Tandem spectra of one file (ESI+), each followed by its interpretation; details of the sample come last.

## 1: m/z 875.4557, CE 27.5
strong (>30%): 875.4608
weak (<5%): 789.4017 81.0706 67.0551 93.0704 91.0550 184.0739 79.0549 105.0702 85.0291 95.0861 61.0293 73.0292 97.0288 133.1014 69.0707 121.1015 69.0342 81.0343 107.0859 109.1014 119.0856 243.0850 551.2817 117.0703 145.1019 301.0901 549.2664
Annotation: Small ions: 145.1019 C11H13+, 133.1014 C10H13+, 121.1015 C9H13+, 119.0856 C9H11+, 117.0703 C9H9+, 109.1014 C8H13+, 107.0859 C8H11+, 105.0702 C8H9+, 97.0288 C5H5O2+, 95.0861 C7H11+, 93.0704 C7H9+. No confident formula. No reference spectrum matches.

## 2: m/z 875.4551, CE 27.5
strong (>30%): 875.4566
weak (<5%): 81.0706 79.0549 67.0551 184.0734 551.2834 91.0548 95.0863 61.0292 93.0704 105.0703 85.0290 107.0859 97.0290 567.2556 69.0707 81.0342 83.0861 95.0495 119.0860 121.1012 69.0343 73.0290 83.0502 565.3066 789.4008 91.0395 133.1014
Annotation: Small ions: 133.1014 C10H13+, 121.1012 C9H13+, 119.0860 C9H11+, 107.0859 C8H11+, 105.0703 C8H9+, 97.0290 C5H5O2+, 95.0495 C6H7O+, 93.0704 C7H9+, 91.0548 C7H7+, 91.0395 C3H7O3+, 85.0290 C4H5O2+, 83.0861 C6H11+, 73.0290 C3H5O2+. No confident formula. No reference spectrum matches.

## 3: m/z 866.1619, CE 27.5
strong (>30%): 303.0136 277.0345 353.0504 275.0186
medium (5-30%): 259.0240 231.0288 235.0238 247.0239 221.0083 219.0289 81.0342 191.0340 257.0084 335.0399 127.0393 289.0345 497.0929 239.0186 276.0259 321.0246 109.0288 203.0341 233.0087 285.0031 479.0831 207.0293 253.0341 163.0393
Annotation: Small ions: 127.0393 C6H7O3+, 109.0288 C6H5O2+. No confident formula. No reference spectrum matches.

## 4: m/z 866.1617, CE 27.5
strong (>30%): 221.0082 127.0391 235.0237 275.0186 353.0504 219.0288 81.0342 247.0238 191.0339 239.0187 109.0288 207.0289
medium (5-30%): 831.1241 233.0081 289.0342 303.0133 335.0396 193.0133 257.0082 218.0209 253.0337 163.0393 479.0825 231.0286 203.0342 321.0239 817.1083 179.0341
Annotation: Precursor loses H2O + NH3 to 831.1241. Small ions: 127.0391 C6H7O3+, 109.0288 C6H5O2+. No confident formula. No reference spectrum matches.

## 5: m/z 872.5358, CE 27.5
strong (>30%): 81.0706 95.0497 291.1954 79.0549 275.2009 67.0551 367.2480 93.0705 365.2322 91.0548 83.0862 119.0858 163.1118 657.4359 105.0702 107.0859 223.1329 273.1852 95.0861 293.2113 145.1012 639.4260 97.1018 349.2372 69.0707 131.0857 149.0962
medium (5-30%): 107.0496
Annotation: Small ions: 163.1118 C11H15O+, 149.0962 C10H13O+, 145.1012 C11H13+, 131.0857 C10H11+, 119.0858 C9H11+, 107.0859 C8H11+, 107.0496 C7H7O+, 105.0702 C8H9+, 97.1018 C7H13+, 95.0861 C7H11+, 95.0497 C6H7O+, 93.0705 C7H9+, 91.0548 C7H7+. No confident formula. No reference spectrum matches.

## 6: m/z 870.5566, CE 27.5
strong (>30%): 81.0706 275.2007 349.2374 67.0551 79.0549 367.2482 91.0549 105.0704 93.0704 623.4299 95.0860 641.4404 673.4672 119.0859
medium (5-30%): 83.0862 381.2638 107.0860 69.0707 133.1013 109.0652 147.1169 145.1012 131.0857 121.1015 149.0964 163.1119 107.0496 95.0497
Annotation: Small ions: 163.1119 C11H15O+, 149.0964 C10H13O+, 147.1169 C11H15+, 145.1012 C11H13+, 133.1013 C10H13+, 131.0857 C10H11+, 121.1015 C9H13+, 119.0859 C9H11+, 109.0652 C7H9O+, 107.0860 C8H11+, 107.0496 C7H7O+, 105.0704 C8H9+, 95.0860 C7H11+, 95.0497 C6H7O+, 93.0704 C7H9+, 91.0549 C7H7+. No confident formula. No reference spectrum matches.

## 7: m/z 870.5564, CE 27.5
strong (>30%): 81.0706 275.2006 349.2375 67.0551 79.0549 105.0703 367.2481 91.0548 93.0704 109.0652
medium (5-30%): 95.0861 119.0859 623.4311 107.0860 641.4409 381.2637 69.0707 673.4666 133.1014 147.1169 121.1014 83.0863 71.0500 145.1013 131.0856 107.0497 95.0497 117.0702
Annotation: Small ions: 147.1169 C11H15+, 145.1013 C11H13+, 133.1014 C10H13+, 131.0856 C10H11+, 121.1014 C9H13+, 119.0859 C9H11+, 117.0702 C9H9+, 109.0652 C7H9O+, 107.0860 C8H11+, 107.0497 C7H7O+, 105.0703 C8H9+, 95.0861 C7H11+, 95.0497 C6H7O+, 93.0704 C7H9+, 91.0548 C7H7+. No confident formula. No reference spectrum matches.

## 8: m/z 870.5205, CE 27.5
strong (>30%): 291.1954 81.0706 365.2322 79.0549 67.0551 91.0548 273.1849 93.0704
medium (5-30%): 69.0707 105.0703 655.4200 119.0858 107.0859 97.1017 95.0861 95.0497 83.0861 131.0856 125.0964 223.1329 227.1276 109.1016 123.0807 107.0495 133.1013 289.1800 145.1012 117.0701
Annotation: Small ions: 145.1012 C11H13+, 133.1013 C10H13+, 131.0856 C10H11+, 125.0964 C8H13O+, 123.0807 C8H11O+, 119.0858 C9H11+, 117.0701 C9H9+, 109.1016 C8H13+, 107.0859 C8H11+, 107.0495 C7H7O+, 105.0703 C8H9+, 97.1017 C7H13+, 95.0861 C7H11+, 95.0497 C6H7O+, 93.0704 C7H9+, 91.0548 C7H7+, 83.0861 C6H11+. No confident formula. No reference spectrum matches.

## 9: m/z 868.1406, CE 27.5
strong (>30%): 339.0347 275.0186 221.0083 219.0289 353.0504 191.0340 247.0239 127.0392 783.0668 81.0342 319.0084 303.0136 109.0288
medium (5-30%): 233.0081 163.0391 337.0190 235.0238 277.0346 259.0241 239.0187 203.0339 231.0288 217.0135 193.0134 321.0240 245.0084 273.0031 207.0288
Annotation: Small ions: 127.0392 C6H7O3+, 109.0288 C6H5O2+. No confident formula. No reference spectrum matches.

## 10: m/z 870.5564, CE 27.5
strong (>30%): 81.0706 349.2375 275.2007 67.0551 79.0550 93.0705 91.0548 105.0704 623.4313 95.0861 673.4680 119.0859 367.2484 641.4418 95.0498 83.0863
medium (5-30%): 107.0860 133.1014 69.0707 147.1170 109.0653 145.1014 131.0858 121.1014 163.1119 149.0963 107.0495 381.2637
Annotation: Small ions: 163.1119 C11H15O+, 149.0963 C10H13O+, 147.1170 C11H15+, 145.1014 C11H13+, 133.1014 C10H13+, 131.0858 C10H11+, 121.1014 C9H13+, 119.0859 C9H11+, 109.0653 C7H9O+, 107.0860 C8H11+, 107.0495 C7H7O+, 105.0704 C8H9+, 95.0861 C7H11+, 95.0498 C6H7O+, 93.0705 C7H9+, 91.0548 C7H7+. No confident formula. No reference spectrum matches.

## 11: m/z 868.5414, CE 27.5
strong (>30%): 81.0706 [C6H9+] 253.1435 [C14H21O4+] 67.0551 [C5H7+] 91.0548 [C7H7+] 133.1013 [C10H13+] 105.0703 [C8H9+] 275.2008 [C18H27O2+] 79.0550 [C6H7+] 93.0704 [C7H9+] 109.1016 [C8H13+] 107.0860 [C8H11+] 671.4521 [C40H63O8+] 365.2324 [C21H33O5+] 95.0861 [C7H11+]
medium (5-30%): 119.0858 [C9H11+] 151.1118 [C10H15O+] 381.2637 [C22H37O5+] 109.0652 [C7H9O+] 69.0707 [C5H9+] 639.4249 71.0500 [C4H7O+] 291.1958 [C18H27O3+] 131.0856 [C10H11+] 273.1850 [C18H25O2+] 95.0498 [C6H7O+] 349.2381 [C21H33O4+] 145.1013 [C11H13+] 107.0496 [C7H7O+]
Annotation: Tentative composition C46H78NO14+.

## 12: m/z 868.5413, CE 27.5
strong (>30%): 291.1954 [C18H27O3+] 81.0706 [C6H9+] 639.4254 365.2324 [C21H33O5+] 275.2007 [C18H27O2+] 79.0549 [C6H7+] 67.0551 [C5H7+] 69.0707 [C5H9+] 91.0548 [C7H7+] 93.0705 [C7H9+] 105.0703 [C8H9+]
medium (5-30%): 671.4512 [C40H63O8+] 95.0861 [C7H11+] 119.0858 [C9H11+] 349.2377 [C21H33O4+] 107.0860 [C8H11+] 381.2635 [C22H37O5+] 109.0652 [C7H9O+] 131.0856 [C10H11+] 83.0862 [C6H11+] 107.0496 [C7H7O+] 223.1330 [C13H19O3+] 95.0497 [C6H7O+] 71.0501 [C4H7O+] 133.1012 [C10H13+] 273.1851 [C18H25O2+] 97.1017 [C7H13+] 145.1013 [C11H13+]
Annotation: Likely formula C46H74O14 ([M+NH4]+, ion C46H78NO14+).

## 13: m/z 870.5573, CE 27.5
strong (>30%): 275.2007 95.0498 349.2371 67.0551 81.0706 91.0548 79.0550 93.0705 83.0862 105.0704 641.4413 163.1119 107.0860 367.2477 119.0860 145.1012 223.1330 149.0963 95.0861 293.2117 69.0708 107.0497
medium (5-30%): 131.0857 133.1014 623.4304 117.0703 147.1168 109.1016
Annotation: Small ions: 163.1119 C11H15O+, 149.0963 C10H13O+, 147.1168 C11H15+, 145.1012 C11H13+, 133.1014 C10H13+, 131.0857 C10H11+, 119.0860 C9H11+, 117.0703 C9H9+, 109.1016 C8H13+, 107.0860 C8H11+, 107.0497 C7H7O+, 105.0704 C8H9+, 95.0861 C7H11+, 95.0498 C6H7O+, 93.0705 C7H9+, 91.0548 C7H7+. No confident formula. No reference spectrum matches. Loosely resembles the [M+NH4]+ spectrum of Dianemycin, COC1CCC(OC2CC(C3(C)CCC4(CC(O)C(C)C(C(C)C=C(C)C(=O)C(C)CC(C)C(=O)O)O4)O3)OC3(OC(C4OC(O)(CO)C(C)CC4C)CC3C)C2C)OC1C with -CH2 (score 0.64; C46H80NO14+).

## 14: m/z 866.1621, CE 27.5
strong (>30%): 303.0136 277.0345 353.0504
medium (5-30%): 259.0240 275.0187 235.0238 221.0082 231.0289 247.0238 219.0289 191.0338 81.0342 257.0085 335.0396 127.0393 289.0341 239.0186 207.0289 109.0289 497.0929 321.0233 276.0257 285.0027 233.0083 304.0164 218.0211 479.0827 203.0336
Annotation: Small ions: 127.0393 C6H7O3+, 109.0289 C6H5O2+. No confident formula. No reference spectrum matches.

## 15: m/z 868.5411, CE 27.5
strong (>30%): 253.1436 [C14H21O4+] 81.0706 [C6H9+] 91.0548 [C7H7+] 67.0551 [C5H7+] 275.2009 [C18H27O2+] 133.1013 [C10H13+] 105.0704 [C8H9+] 79.0549 [C6H7+] 93.0705 [C7H9+] 107.0860 [C8H11+] 639.4252 349.2375 [C21H33O4+] 365.2326 [C21H33O5+] 109.1016 [C8H13+] 291.1957 [C18H27O3+] 95.0861 [C7H11+] 119.0859 [C9H11+] 83.0862 [C6H11+] 273.1851 [C18H25O2+] 95.0497 [C6H7O+] 671.4504 69.0707 [C5H9+] 151.1117 [C10H15O+]
medium (5-30%): 131.0858 [C10H11+] 145.1012 [C11H13+] 107.0497 [C7H7O+] 149.0963 [C10H13O+] 545.3483 [C32H49O7+]
Annotation: Likely formula C46H74O14 ([M+NH4]+, ion C46H78NO14+).

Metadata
Source given for the study: Persicaria chinensis
MS platform: Q Exactive
Study: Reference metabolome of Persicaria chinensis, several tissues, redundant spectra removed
